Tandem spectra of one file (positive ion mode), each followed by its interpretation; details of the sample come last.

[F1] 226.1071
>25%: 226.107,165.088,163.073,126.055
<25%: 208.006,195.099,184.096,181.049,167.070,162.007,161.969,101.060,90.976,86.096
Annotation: Ion formula C11H16NO4+; adduct and structure open. This scan alone may not settle the call. Elutes at 138 s.

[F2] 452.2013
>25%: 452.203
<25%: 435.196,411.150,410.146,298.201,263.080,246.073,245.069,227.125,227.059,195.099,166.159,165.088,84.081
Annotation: By mass alone: 166.159 C11H20N+, 84.081 C5H10N+. Possible markers: 84.081 (lysine or pipecolate immonium). Elutes at 208 s.

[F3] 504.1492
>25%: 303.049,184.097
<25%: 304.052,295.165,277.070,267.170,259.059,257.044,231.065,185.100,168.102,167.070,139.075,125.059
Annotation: By mass alone: 167.070 C9H11O3+, 139.075 C8H11O2+. Elutes at 213 s.

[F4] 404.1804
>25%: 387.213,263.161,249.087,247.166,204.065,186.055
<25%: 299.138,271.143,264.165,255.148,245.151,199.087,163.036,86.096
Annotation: Likely formula C20H25N3O6 ([M+H]+, ion C20H26N3O6+). Elutes at 216 s.
Peak assignments: 86.096 C5H12N+; 186.055 C11H8NO2+; 199.087 C12H11N2O+; 204.065 C11H10NO3+; 245.151 C14H19N3O+•; 249.087 C12H13N2O4+; 255.148 C16H19N2O+; 263.161 C14H21N3O2+•; 271.143 C16H19N2O2+; 299.138 C17H19N2O3+

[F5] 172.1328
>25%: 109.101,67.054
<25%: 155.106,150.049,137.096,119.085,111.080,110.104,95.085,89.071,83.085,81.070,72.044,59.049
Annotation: Likely formula C9H14O2 ([M+NH4]+, ion C9H18NO2+). This scan alone may not settle the call. Elutes at 225 s.
Peak assignments: 59.049 C3H7O+; 67.054 C5H7+; 81.070 C6H9+ (C3H9NO2 lost); 83.085 C6H11+ (C3H7NO2 lost); 95.085 C7H11+ (C2H7NO2 lost); 109.101 C8H13+ (CH5NO2 lost); 111.080 C7H11O+ (C2H7NO lost); 119.085 C9H11+ (2 H2O + NH3 lost); 137.096 C9H13O+ (H2O + NH3 lost); 155.106 C9H15O2+ (NH3 lost)

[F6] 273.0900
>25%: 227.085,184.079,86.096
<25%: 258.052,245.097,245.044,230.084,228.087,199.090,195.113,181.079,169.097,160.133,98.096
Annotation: Likely formula C11H16N2O4S ([M+H]+, ion C11H17N2O4S+). Class: Carboxylic acids and derivatives. Elutes at 231 s.
Peak assignments: 86.096 C5H12N+; 98.096 C6H12N+; 169.097 C8H13N2O2+; 181.079 C9H13N2S+ (C2H4O4 lost); 184.079 C9H14NOS+ (C2H3NO3 lost); 195.113 C10H15N2O2+ (CH2O2S lost); 199.090 C9H15N2OS+ (C2H2O3 lost); 227.085 C10H15N2O2S+ (CH2O2 lost); 230.084 C10H16NO3S+ (HNCO lost)

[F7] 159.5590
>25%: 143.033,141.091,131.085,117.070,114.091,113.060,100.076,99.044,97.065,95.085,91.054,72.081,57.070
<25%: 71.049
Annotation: No annotation. Elutes at 266 s.

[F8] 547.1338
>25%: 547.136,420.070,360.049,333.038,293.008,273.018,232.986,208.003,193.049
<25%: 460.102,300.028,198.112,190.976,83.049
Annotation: By mass alone: 83.049 C5H7O+. Elutes at 266 s.

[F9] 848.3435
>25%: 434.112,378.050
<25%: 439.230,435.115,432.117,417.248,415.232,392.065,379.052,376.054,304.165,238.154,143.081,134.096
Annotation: By mass alone: 143.081 C6H11N2O2+, 134.096 C9H12N+. Elutes at 277 s.

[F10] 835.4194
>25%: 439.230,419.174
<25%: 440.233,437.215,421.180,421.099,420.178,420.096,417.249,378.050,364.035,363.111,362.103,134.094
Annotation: Best ion formula, uncertain: C30H60N12NaO14+. This ion alone may not settle the call. Elutes at 279 s.

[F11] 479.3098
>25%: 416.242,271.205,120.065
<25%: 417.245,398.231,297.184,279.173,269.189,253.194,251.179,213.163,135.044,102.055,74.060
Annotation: Formula candidates: C26H43N2O6+ (score 0.31, explains 78%). By mass alone: 120.065 C4H10NO3+, 102.055 C4H8NO2+, 74.060 C3H8NO+. Elutes at 326 s.

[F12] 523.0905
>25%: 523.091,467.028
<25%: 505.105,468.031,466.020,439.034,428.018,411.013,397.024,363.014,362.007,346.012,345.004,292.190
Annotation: Formula candidates: C24H19N4O8S+ (score 0.08, explains 82%). Precursor loses C4H8 to 467.028. Elutes at 338 s.

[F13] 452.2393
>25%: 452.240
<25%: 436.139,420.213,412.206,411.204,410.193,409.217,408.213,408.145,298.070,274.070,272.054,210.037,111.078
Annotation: Likely formula C25H35NO5 ([M+Na]+, ion C25H35NNaO5+). This ion alone may not settle the call. Elutes at 338 s.
Peak assignments: 210.037 C7H9NNaO5+; 274.070 C14H12NO5+; 408.213 C23H31NNaO4+ (C2H4O lost); 410.193 C22H29NNaO5+ (C3H6 lost); 452.240 C25H35NNaO5+ (precursor)

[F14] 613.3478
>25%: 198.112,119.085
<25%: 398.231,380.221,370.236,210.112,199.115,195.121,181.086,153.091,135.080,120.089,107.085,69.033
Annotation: Formula candidates: C34H49N2O8+ (score 0.14, explains 90%). By mass alone: 135.080 C9H11O+, 119.085 C9H11+. Elutes at 345 s.

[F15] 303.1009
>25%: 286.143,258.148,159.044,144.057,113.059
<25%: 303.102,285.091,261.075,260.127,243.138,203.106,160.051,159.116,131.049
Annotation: Likely formula C20H14O3 ([M+H]+, ion C20H15O3+). Elutes at 349 s.
Peak assignments: 131.049 C9H7O+; 144.057 C10H8O+•; 159.044 C10H7O2+; 160.051 C10H8O2+•; 285.091 C20H13O2+ (H2O lost); 303.102 C20H15O3+ (precursor)

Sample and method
Sample origin: Alternaria
Acquired on: Q Exactive
Method: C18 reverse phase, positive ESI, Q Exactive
Time: 3 weeks
Material: fungal culture extract
Extract: ethyl acetate
Title: Chemical and Genetic Fungal Diversity
MassIVE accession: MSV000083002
